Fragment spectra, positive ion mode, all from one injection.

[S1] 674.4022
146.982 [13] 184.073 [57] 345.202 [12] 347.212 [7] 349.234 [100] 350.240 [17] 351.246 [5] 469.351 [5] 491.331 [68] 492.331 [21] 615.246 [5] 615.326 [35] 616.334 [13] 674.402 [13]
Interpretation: Tentatively the lipid PC 24:1;O2 (C32H62NO10P, [M+Na]+). Retention time: 379 s.

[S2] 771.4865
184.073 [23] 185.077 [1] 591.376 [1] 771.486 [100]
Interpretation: Tentatively the lipid PS 34:5 (C40H68NO10P, [M+NH4]+). Retention time: 387 s.

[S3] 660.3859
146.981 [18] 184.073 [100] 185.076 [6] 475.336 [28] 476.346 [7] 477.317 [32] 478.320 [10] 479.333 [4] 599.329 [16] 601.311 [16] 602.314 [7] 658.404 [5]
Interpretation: Tentative composition C31H60NNaO10P+. Retention time: 393 s.

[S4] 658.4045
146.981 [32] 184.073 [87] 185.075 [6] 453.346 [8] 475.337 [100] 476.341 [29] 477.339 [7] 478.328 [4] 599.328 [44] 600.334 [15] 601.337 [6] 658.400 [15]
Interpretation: Tentatively the lipid PC 24:1;O (C32H62NO9P, [M+Na]+). This scan alone may not settle the call. Retention time: 396 s.

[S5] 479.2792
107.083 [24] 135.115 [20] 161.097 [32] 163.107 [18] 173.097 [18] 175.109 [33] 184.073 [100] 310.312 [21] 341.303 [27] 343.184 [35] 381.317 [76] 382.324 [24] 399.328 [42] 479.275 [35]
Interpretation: Unknown. Retention time: 397 s.

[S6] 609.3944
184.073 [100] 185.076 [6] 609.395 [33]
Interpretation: Composition C30H59NO9P+; not identified further. Class: Glycerophospholipids. What was isolated is the M+1 isotope of that ion. Retention time: 400 s.

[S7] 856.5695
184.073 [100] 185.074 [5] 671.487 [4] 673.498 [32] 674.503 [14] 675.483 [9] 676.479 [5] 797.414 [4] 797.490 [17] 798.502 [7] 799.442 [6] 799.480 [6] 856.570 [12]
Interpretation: Tentative composition C44H84NNaO11P+. Retention time: 411 s.

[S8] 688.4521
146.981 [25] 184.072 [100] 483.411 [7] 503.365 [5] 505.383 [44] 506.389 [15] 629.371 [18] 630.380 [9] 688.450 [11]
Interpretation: Probably PS O-30:3, C36H66NO9P, as [M+H]+. This scan alone may not settle the call. Retention time: 415 s.

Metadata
Source given for the study: animalia
MS platform: maXis
Preparation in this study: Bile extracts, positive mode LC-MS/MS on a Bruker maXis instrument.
Method: positive mode LC-MS/MS, maXis
Material: bile
Dataset: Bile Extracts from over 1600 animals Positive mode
